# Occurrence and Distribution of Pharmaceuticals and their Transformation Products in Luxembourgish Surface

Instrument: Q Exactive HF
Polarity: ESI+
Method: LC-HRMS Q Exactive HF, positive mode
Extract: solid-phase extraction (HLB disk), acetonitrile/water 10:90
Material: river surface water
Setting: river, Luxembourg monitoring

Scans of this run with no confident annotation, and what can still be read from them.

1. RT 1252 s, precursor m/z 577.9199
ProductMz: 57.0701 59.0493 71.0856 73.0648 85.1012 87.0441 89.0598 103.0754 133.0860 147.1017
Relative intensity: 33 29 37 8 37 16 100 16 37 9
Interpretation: Small ions: 147.1017 C7H15O3+, 133.0860 C6H13O3+, 103.0754 C5H11O2+, 89.0598 C4H9O2+, 87.0441 C4H7O2+, 85.1012 C6H13+, 73.0648 C4H9O+, 71.0856 C5H11+, 59.0493 C3H7O+, 57.0701 C4H9+. Commonly read as 133.0860 (polyethylene glycol unit), 89.0598 (polyethylene glycol unit), though other structures fit.

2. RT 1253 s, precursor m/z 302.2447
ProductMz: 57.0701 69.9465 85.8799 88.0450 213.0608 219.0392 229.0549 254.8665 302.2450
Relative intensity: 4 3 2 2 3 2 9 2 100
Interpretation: Composition C18H33NNaO+; not identified further. This ion alone may not settle the call.

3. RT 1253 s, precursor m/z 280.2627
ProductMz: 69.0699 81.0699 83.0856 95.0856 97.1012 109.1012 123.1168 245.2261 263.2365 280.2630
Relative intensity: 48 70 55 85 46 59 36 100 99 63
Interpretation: Composition C18H34NO+; not identified further. Class: Fatty Acyls.
Peak formulas, by exact mass: 280.2630 C18H34NO+ precursor | 263.2365 C18H31O+ loss of NH3 | 245.2261 C18H29+ loss of H2O + NH3 | 123.1168 C9H15+ | 109.1012 C8H13+ | 97.1012 C7H13+ | 95.0856 C7H11+ | 83.0856 C6H11+ | 81.0699 C6H9+ | 69.0699 C5H9+

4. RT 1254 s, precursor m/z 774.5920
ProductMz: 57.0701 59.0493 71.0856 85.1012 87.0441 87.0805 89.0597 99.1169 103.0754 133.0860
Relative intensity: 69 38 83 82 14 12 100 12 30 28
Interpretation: Ion C39H84NO13+, likely [M+NH4]+ of C39H80O13; structure open.
Ranked candidates for C39H80O13 [M+NH4]+: 0.08 CCCCCCCCCCCCCCCOCCOCCOCCOCCOCCOCCOCCOCCOCCOCCOCCOCCO | 0.03 CCCCCCCCCCCCCOCC(C)OCC(C)OCCOCCOCCOCCOCCOCCOCCOCCOCCOCCO (in silico) | 0.03 CCCCCCCCCCCCOCC(C)OCC(C)OCC(C)OCCOCCOCCOCCOCCOCCOCCOCCOCCO (in silico) | 0.86 not listed
Peak formulas, by exact mass: 133.0860 C6H13O3+ | 103.0754 C5H11O2+ | 99.1169 C7H15+ | 89.0597 C4H9O2+ | 87.0805 C5H11O+ | 87.0441 C4H7O2+ | 85.1012 C6H13+ | 71.0856 C5H11+ | 59.0493 C3H7O+ | 57.0701 C4H9+

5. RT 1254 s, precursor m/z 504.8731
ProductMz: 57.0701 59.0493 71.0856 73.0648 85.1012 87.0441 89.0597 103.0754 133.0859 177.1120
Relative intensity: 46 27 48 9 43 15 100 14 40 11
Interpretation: Small ions: 89.0597 C4H9O2+, 87.0441 C4H7O2+, 85.1012 C6H13+, 71.0856 C5H11+, 59.0493 C3H7O+, 57.0701 C4H9+. Commonly read as 89.0597 (polyethylene glycol unit), though other structures fit.

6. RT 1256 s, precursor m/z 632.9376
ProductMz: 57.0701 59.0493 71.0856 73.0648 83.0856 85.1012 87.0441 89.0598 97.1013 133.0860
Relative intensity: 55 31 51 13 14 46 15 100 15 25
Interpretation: Small ions: 97.1013 C7H13+, 89.0598 C4H9O2+, 87.0441 C4H7O2+, 85.1012 C6H13+, 83.0856 C6H11+, 73.0648 C4H9O+, 71.0856 C5H11+, 59.0493 C3H7O+, 57.0701 C4H9+. Commonly read as 89.0598 (polyethylene glycol unit), though other structures fit.

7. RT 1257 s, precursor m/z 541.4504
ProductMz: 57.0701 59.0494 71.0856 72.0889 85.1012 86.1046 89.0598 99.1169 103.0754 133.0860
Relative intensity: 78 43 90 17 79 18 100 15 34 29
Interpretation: Ion C28H62NO8+, likely [M+NH4]+ of C28H58O8; structure open. Class: Organooxygen compounds. What was isolated is the M+1 isotope of that ion.

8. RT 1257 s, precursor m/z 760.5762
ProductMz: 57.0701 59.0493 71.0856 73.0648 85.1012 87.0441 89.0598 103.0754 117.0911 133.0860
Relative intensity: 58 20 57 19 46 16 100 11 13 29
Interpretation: Ion C38H82NO13+, likely [M+NH4]+ of C38H78O13; structure open.
Ranked candidates for C38H78O13 [M+NH4]+: 0.30 CCCCCCCCCCCCCCOCCOCCOCCOCCOCCOCCOCCOCCOCCOCCOCCOCCO | 0.70 not listed
Peak formulas, by exact mass: 133.0860 C6H13O3+ | 117.0911 C6H13O2+ | 103.0754 C5H11O2+ | 89.0598 C4H9O2+ | 87.0441 C4H7O2+ | 85.1012 C6H13+ | 73.0648 C4H9O+ | 71.0856 C5H11+ | 59.0493 C3H7O+ | 57.0701 C4H9+

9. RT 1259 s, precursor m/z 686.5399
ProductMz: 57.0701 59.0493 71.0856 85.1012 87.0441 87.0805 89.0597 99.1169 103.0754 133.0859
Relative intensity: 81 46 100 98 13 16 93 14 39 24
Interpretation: Ion C35H76NO11+, likely [M+NH4]+ of C35H72O11; structure open. Class: Organooxygen compounds.
Ranked candidates for C35H72O11 [M+NH4]+: 0.20 CCCCCCCCCCOCC(C)OCC(C)OCC(C)OCC(C)OCC(C)OCCOCCOCCOCCOCCO (in silico) | 0.80 not listed
Peak formulas, by exact mass: 133.0859 C6H13O3+ | 103.0754 C5H11O2+ | 99.1169 C7H15+ | 89.0597 C4H9O2+ | 87.0805 C5H11O+ | 87.0441 C4H7O2+ | 85.1012 C6H13+ | 71.0856 C5H11+ | 59.0493 C3H7O+ | 57.0701 C4H9+

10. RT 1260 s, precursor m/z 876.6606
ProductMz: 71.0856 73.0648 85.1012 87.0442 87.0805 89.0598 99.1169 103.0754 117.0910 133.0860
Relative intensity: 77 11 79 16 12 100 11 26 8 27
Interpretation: [M+NH4]+ of C44H90O15; a weak lead is CCCCCCCCCCCCCCCCOCCOCCOCCOCCOCCOCCOCCOCCOCCOCCOCCOCCOCCOCCO or something close to it. Class: Organooxygen compounds.
Peak formulas, by exact mass: 133.0860 C6H13O3+ | 117.0910 C6H13O2+ | 103.0754 C5H11O2+ | 99.1169 C7H15+ | 89.0598 C4H9O2+ | 87.0805 C5H11O+ | 87.0442 C4H7O2+ | 85.1012 C6H13+ | 73.0648 C4H9O+ | 71.0856 C5H11+

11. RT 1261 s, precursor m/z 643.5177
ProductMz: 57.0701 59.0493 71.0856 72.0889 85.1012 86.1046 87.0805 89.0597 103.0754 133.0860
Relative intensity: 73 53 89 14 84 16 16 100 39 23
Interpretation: Ion formula probably C36H72N2O5P+. This spectrum alone may not be enough to confirm it.
Ranked candidates for C36H71N2O5P [M+H]+: 0.14 CCCCCCCCCC=CCCC=CC(O)C(COP(=O)(O)CCN)NC(=O)CCCCCCCCCCCCCCC | 0.86 not listed
Peak formulas, by exact mass: 103.0754 C5H11O2+ | 87.0805 C5H11O+ | 85.1012 C6H13+ | 71.0856 C5H11+ | 59.0493 C3H7O+ | 57.0701 C4H9+

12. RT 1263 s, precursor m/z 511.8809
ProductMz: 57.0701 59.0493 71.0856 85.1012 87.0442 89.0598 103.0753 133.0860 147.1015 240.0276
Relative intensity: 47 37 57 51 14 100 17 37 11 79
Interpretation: Small ions: 89.0598 C4H9O2+, 87.0442 C4H7O2+, 85.1012 C6H13+, 71.0856 C5H11+, 59.0493 C3H7O+, 57.0701 C4H9+. Commonly read as 89.0598 (polyethylene glycol unit), though other structures fit.

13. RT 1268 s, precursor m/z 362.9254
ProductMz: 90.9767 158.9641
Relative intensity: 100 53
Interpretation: Likely salt cluster ion: C5H5O10Na6+.

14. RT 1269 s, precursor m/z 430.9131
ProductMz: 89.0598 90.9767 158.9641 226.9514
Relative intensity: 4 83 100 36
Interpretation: Reads as inorganic or metal-containing ion.

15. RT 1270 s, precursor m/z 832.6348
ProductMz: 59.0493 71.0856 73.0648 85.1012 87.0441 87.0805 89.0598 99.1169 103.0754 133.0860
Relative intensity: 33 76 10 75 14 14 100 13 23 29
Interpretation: [M+NH4]+ of C42H86O14; a weak lead is CCCCCCCCCCCCCCCCOCCOCCOCCOCCOCCOCCOCCOCCOCCOCCOCCOCCOCCO or something close to it. Class: Organooxygen compounds.
Peak formulas, by exact mass: 133.0860 C6H13O3+ | 103.0754 C5H11O2+ | 99.1169 C7H15+ | 89.0598 C4H9O2+ | 87.0805 C5H11O+ | 87.0441 C4H7O2+ | 85.1012 C6H13+ | 73.0648 C4H9O+ | 71.0856 C5H11+ | 59.0493 C3H7O+

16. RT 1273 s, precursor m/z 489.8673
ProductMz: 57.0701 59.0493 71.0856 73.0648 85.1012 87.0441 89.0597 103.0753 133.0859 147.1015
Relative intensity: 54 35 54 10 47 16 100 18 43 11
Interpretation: Small ions: 89.0597 C4H9O2+, 87.0441 C4H7O2+, 85.1012 C6H13+, 73.0648 C4H9O+, 71.0856 C5H11+, 59.0493 C3H7O+, 57.0701 C4H9+. Commonly read as 89.0597 (polyethylene glycol unit), though other structures fit.

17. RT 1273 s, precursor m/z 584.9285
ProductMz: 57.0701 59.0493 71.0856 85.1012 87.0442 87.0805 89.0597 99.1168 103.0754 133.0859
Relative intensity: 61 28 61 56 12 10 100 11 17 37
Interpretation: Small ions: 103.0754 C5H11O2+, 99.1168 C7H15+, 89.0597 C4H9O2+, 87.0805 C5H11O+, 87.0442 C4H7O2+, 85.1012 C6H13+, 71.0856 C5H11+, 59.0493 C3H7O+, 57.0701 C4H9+. Commonly read as 89.0597 (polyethylene glycol unit), though other structures fit.

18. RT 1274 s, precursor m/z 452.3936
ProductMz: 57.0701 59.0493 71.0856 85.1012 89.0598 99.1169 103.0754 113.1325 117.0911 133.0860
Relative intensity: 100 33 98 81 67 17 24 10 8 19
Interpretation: [M+NH4]+ of C24H50O6; a weak lead is CCCCCCCCCCCCCCOCCOCCOCCOCCOCCO or something close to it. Class: Organooxygen compounds.
Ranked candidates for C24H50O6 [M+NH4]+: 0.35 CCCCCCCCCCCCCCOCCOCCOCCOCCOCCO | 0.65 not listed
Peak formulas, by exact mass: 117.0911 C6H13O2+ | 113.1325 C8H17+ | 103.0754 C5H11O2+ | 99.1169 C7H15+ | 85.1012 C6H13+ | 71.0856 C5H11+ | 59.0493 C3H7O+ | 57.0701 C4H9+

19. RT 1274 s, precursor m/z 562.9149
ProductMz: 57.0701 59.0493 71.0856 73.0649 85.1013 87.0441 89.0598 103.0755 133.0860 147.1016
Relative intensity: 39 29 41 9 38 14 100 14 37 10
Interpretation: Small ions: 133.0860 C6H13O3+, 103.0755 C5H11O2+, 89.0598 C4H9O2+, 87.0441 C4H7O2+, 85.1013 C6H13+, 73.0649 C4H9O+, 71.0856 C5H11+, 59.0493 C3H7O+, 57.0701 C4H9+. Commonly read as 133.0860 (polyethylene glycol unit), 89.0598 (polyethylene glycol unit), though other structures fit.

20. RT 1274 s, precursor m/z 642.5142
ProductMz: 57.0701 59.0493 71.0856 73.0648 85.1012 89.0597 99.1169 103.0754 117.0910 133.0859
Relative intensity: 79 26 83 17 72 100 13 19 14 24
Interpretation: Ion C33H72NO10+, likely [M+NH4]+ of C33H68O10; structure open. Class: Organooxygen compounds.
Ranked candidates for C33H68O10 [M+NH4]+: 0.15 CCCCCCCCCCCCOCC(C)OCC(C)OCC(C)OCCOCCOCCOCCOCCOCCO | 0.06 CCCCCCCCCCCCCOCC(C)OCC(C)OCCOCCOCCOCCOCCOCCOCCO | 0.79 not listed
Peak formulas, by exact mass: 133.0859 C6H13O3+ | 117.0910 C6H13O2+ | 103.0754 C5H11O2+ | 99.1169 C7H15+ | 89.0597 C4H9O2+ | 85.1012 C6H13+ | 73.0648 C4H9O+ | 71.0856 C5H11+ | 59.0493 C3H7O+ | 57.0701 C4H9+

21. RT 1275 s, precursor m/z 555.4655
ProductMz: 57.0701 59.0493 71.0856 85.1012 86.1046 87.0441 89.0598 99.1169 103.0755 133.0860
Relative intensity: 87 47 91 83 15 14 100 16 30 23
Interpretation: Small ions: 133.0860 C6H13O3+, 103.0755 C5H11O2+, 99.1169 C7H15+, 89.0598 C4H9O2+, 87.0441 C4H7O2+, 85.1012 C6H13+, 71.0856 C5H11+, 59.0493 C3H7O+, 57.0701 C4H9+. Commonly read as 133.0860 (polyethylene glycol unit), 89.0598 (polyethylene glycol unit), though other structures fit.

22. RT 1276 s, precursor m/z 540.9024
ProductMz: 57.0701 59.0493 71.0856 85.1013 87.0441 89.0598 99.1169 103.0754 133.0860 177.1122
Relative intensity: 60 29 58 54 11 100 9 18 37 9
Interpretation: Small ions: 133.0860 C6H13O3+, 103.0754 C5H11O2+, 99.1169 C7H15+, 89.0598 C4H9O2+, 87.0441 C4H7O2+, 85.1013 C6H13+, 71.0856 C5H11+, 59.0493 C3H7O+, 57.0701 C4H9+. Commonly read as 133.0860 (polyethylene glycol unit), 89.0598 (polyethylene glycol unit), though other structures fit.

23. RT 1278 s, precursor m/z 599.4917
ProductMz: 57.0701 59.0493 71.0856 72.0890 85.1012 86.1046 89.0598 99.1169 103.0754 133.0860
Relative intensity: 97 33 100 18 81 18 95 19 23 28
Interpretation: Small ions: 133.0860 C6H13O3+, 103.0754 C5H11O2+, 99.1169 C7H15+, 89.0598 C4H9O2+, 85.1012 C6H13+, 71.0856 C5H11+, 59.0493 C3H7O+, 57.0701 C4H9+. Commonly read as 133.0860 (polyethylene glycol unit), 89.0598 (polyethylene glycol unit), though other structures fit.

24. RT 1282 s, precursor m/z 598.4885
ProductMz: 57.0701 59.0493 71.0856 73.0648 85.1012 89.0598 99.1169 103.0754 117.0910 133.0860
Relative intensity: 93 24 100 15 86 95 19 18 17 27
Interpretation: [M+NH4]+ of C31H64O9; a weak lead is CCCCCCCCCCCCCCCOCCOCCOCCOCCOCCOCCOCCOCCO or something close to it. Class: Organooxygen compounds.
Ranked candidates for C31H64O9 [M+NH4]+: 0.62 CCCCCCCCCCCCCCCOCCOCCOCCOCCOCCOCCOCCOCCO | 0.38 not listed
Peak formulas, by exact mass: 117.0910 C6H13O2+ | 103.0754 C5H11O2+ | 99.1169 C7H15+ | 85.1012 C6H13+ | 73.0648 C4H9O+ | 71.0856 C5H11+ | 59.0493 C3H7O+ | 57.0701 C4H9+

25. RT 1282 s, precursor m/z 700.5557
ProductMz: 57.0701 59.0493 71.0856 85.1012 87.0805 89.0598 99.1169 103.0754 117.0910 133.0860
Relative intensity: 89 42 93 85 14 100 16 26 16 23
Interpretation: Ion C36H78NO11+, likely [M+NH4]+ of C36H74O11; structure open. Class: Organooxygen compounds.
Ranked candidates for C36H74O11 [M+NH4]+: 0.30 CCCCCCCCCCCCOCC(C)OCC(C)OCC(C)OCC(C)OCCOCCOCCOCCOCCOCCO | 0.70 not listed
Peak formulas, by exact mass: 133.0860 C6H13O3+ | 117.0910 C6H13O2+ | 103.0754 C5H11O2+ | 99.1169 C7H15+ | 89.0598 C4H9O2+ | 87.0805 C5H11O+ | 85.1012 C6H13+ | 71.0856 C5H11+ | 59.0493 C3H7O+ | 57.0701 C4H9+

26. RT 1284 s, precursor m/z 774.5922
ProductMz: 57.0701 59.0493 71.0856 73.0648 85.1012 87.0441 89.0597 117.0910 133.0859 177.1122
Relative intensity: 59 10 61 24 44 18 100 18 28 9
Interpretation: Ion C39H84NO13+, likely [M+NH4]+ of C39H80O13; structure open.
Ranked candidates for C39H80O13 [M+NH4]+: 0.08 CCCCCCCCCCCCCCCOCCOCCOCCOCCOCCOCCOCCOCCOCCOCCOCCOCCO | 0.03 CCCCCCCCCCCCCOCC(C)OCC(C)OCCOCCOCCOCCOCCOCCOCCOCCOCCOCCO (in silico) | 0.03 CCCCCCCCCCCCOCC(C)OCC(C)OCC(C)OCCOCCOCCOCCOCCOCCOCCOCCOCCO (in silico) | 0.86 not listed
Peak formulas, by exact mass: 177.1122 C8H17O4+ | 133.0859 C6H13O3+ | 117.0910 C6H13O2+ | 89.0597 C4H9O2+ | 87.0441 C4H7O2+ | 85.1012 C6H13+ | 73.0648 C4H9O+ | 71.0856 C5H11+ | 59.0493 C3H7O+ | 57.0701 C4H9+

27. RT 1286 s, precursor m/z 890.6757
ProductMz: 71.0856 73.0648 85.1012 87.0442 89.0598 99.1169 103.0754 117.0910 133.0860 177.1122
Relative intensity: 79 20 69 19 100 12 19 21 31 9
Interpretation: [M+NH4]+ of C45H92O15; a weak lead is CCCCCCCCCCCCCCCCCOCCOCCOCCOCCOCCOCCOCCOCCOCCOCCOCCOCCOCCOCCO or something close to it. Class: Organooxygen compounds.
Peak formulas, by exact mass: 177.1122 C8H17O4+ | 133.0860 C6H13O3+ | 117.0910 C6H13O2+ | 103.0754 C5H11O2+ | 99.1169 C7H15+ | 89.0598 C4H9O2+ | 87.0442 C4H7O2+ | 85.1012 C6H13+ | 73.0648 C4H9O+ | 71.0856 C5H11+

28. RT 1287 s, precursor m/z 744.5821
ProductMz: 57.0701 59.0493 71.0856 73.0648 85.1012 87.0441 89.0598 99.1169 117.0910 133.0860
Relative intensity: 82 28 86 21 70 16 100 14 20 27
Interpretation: Ion C38H82NO12+, likely [M+NH4]+ of C38H78O12; structure open.
Ranked candidates for C38H78O12 [M+NH4]+: 0.15 CCCCCCCCCCCCOCC(C)OCC(C)OCC(C)OCC(C)OCCOCCOCCOCCOCCOCCOCCO (in silico) | 0.85 not listed
Peak formulas, by exact mass: 133.0860 C6H13O3+ | 117.0910 C6H13O2+ | 99.1169 C7H15+ | 89.0598 C4H9O2+ | 87.0441 C4H7O2+ | 85.1012 C6H13+ | 73.0648 C4H9O+ | 71.0856 C5H11+ | 59.0493 C3H7O+ | 57.0701 C4H9+

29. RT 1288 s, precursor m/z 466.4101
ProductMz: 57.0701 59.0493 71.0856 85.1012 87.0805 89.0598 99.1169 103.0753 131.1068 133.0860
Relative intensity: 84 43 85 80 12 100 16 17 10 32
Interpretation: [M+NH4]+ of C25H52O6; a weak lead is CCCCCCCCCCCCCCCOCCOCCOCCOCCOCCO or something close to it. Class: Organooxygen compounds.
Ranked candidates for C25H52O6 [M+NH4]+: 0.13 CCCCCCCCCCCCCCCOCCOCCOCCOCCOCCO | 0.05 CCCCCCCCCCCCCOCC(C)OCC(C)OCCOCCOCCO | 0.82 not listed
Peak formulas, by exact mass: 131.1068 C7H15O2+ | 103.0753 C5H11O2+ | 99.1169 C7H15+ | 87.0805 C5H11O+ | 85.1012 C6H13+ | 71.0856 C5H11+ | 59.0493 C3H7O+ | 57.0701 C4H9+

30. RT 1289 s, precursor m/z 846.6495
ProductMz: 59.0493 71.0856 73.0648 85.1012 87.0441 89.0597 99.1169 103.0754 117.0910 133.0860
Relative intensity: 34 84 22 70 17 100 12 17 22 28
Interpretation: Ion C43H92NO14+, likely [M+NH4]+ of C43H88O14; structure open. Class: Organooxygen compounds.
Peak formulas, by exact mass: 133.0860 C6H13O3+ | 117.0910 C6H13O2+ | 103.0754 C5H11O2+ | 99.1169 C7H15+ | 89.0597 C4H9O2+ | 87.0441 C4H7O2+ | 85.1012 C6H13+ | 73.0648 C4H9O+ | 71.0856 C5H11+ | 59.0493 C3H7O+

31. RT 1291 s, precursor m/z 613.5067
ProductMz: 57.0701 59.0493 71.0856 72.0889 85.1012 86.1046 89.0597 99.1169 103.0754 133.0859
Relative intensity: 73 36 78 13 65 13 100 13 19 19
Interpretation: Small ions: 103.0754 C5H11O2+, 99.1169 C7H15+, 89.0597 C4H9O2+, 85.1012 C6H13+, 71.0856 C5H11+, 59.0493 C3H7O+, 57.0701 C4H9+. Commonly read as 89.0597 (polyethylene glycol unit), though other structures fit.

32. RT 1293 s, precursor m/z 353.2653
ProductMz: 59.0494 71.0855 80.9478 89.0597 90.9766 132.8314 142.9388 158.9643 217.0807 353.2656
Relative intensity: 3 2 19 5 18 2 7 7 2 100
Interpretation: Small ions: 89.0597 C4H9O2+, 71.0855 C5H11+, 59.0494 C3H7O+. Commonly read as 89.0597 (polyethylene glycol unit), though other structures fit.

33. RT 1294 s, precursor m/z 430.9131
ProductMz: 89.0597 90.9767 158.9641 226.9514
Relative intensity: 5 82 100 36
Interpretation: Reads as inorganic or metal-containing ion.

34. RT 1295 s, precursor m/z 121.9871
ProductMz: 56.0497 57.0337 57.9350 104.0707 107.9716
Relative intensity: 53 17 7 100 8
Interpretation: Reads as inorganic or metal-containing ion. This scan alone may not settle the call.
